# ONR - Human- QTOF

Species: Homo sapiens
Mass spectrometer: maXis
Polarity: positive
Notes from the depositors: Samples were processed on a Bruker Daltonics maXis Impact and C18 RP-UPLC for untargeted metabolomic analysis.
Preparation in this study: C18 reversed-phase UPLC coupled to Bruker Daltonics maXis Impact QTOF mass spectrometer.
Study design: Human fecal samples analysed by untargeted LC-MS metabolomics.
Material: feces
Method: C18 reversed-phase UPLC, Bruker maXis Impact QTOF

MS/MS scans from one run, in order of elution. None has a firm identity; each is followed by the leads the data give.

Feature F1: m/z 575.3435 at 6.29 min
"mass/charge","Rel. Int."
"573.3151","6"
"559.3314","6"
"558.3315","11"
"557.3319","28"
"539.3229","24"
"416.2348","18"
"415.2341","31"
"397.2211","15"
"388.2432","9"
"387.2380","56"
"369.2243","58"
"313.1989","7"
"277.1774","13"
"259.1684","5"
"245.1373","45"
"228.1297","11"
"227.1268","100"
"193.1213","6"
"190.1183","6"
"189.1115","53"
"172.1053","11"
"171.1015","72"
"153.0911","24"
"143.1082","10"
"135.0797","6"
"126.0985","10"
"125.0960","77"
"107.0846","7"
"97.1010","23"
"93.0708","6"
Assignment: Best ion formula, uncertain: C29H51O11+.
Fragment ions: 93.0708 C7H9+ | 97.1010 C7H13+ | 107.0846 C8H11+ | 125.0960 C8H13O+ | 135.0797 C9H11O+ | 153.0911 C9H13O2+ | 171.1015 C9H15O3+ | 189.1115 C9H17O4+ | 193.1213 C12H17O2+ | 227.1268 C12H19O4+ | 245.1373 C12H21O5+ | 259.1684 C17H23O2+ | 387.2380 C20H35O7+ | 397.2211 C21H33O7+ | 415.2341 C21H35O8+ | 539.3229 C29H47O9+ (loss of 2 H2O) | 557.3319 C29H49O10+ (loss of H2O)

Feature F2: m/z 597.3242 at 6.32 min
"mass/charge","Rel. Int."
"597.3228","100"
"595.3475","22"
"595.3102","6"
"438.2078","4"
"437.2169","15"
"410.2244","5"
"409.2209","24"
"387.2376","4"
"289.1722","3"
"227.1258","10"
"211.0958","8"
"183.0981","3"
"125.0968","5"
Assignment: Best ion formula, uncertain: C29H50NaO11+.
Fragment ions: 125.0968 C8H13O+ | 183.0981 C8H16NaO3+ | 211.0958 C11H15O4+ | 227.1258 C10H20NaO4+ | 387.2376 C20H35O7+ | 597.3228 C29H50NaO11+ precursor

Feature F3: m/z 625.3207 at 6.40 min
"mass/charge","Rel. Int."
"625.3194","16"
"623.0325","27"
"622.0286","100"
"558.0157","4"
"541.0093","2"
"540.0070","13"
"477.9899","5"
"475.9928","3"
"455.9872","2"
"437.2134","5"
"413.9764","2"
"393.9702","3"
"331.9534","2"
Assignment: Best ion formula, uncertain: C30H50NaO12+. This scan alone may not settle the call. Much of the strong signal is not assigned to this ion.

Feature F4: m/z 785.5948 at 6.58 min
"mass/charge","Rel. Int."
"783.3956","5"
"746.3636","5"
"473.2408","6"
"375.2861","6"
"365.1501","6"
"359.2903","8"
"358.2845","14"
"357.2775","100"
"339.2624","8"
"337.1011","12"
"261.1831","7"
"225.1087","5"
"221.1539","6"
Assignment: Composition C48H81O8+; not identified further. This scan alone may not settle the call. Confidence 0.95.
Fragment ions: 221.1539 C14H21O2+ | 357.2775 C24H37O2+
Structure candidates for C24H40O4 [2M+H]+, most likely first: Deoxycholic acid, CC(CCC(=O)O)C1CCC2C3CCC4CC(O)CCC4(C)C3CC(O)C12C, p=0.30 | ChenoDeoxyCholic acid, CC(CCC(=O)O)C1CCC2C3C(O)CC4CC(O)CCC4(C)C3CCC12C, p=0.11 | Hyodeoxycholic acid, CC(CCC(=O)O)C1CCC2C3CC(O)C4CC(O)CCC4(C)C3CCC12C, p=0.04 | CC(CCC(=O)O)C1CCC2C3CCC4CC(O)CCC4(C)C3C(O)CC12C, p=0.03 | 1beta,3alpha-Dihydroxy-5beta-cholan-24-oic Acid, CC(CCC(=O)O)C1CCC2C3CCC4CC(O)CC(O)C4(C)C3CCC12C, p=0.03 | not listed, p=0.49

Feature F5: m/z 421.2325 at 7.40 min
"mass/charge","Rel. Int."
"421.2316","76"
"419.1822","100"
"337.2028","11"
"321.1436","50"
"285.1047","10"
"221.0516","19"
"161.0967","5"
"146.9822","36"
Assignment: Composition C18H39NaO7P+; not identified further.

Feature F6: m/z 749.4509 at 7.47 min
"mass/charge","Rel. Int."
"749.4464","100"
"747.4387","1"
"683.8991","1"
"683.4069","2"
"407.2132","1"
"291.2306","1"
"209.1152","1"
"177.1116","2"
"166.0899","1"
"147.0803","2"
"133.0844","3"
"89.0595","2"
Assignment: Best ion formula, uncertain: C41H65O12+. This scan alone may not settle the call.

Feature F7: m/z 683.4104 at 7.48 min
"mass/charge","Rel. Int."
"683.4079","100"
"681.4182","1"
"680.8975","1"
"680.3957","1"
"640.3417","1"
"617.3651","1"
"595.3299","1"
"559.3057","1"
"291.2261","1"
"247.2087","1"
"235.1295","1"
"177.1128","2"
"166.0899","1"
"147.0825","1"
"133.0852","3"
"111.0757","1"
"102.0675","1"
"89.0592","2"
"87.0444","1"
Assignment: By mass alone: 89.0592 C4H9O2+, 87.0444 C4H7O2+. Possible markers: 89.0592 (polyethylene glycol unit).

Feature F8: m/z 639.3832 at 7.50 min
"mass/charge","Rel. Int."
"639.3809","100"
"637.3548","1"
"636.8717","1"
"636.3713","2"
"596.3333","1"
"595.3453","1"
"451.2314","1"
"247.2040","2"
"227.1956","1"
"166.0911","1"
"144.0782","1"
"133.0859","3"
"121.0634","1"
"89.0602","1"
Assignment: By mass alone: 133.0859 C6H13O3+, 89.0602 C4H9O2+. Possible markers: 133.0859 (polyethylene glycol unit), 89.0602 (polyethylene glycol unit).
